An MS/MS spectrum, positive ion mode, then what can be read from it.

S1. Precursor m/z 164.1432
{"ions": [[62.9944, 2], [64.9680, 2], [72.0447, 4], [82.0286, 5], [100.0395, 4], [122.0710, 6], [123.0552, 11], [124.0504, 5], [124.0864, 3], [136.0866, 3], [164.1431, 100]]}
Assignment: Tentative composition C11H18N+. A better scan would help confirm this. RT 11.7 min.

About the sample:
Instrument: Q Exactive
Study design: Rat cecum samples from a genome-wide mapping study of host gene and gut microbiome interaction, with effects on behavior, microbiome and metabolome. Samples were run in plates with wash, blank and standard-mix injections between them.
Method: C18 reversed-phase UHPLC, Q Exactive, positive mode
Run type: blank
Dataset: SEED - Rat Cecum
MassIVE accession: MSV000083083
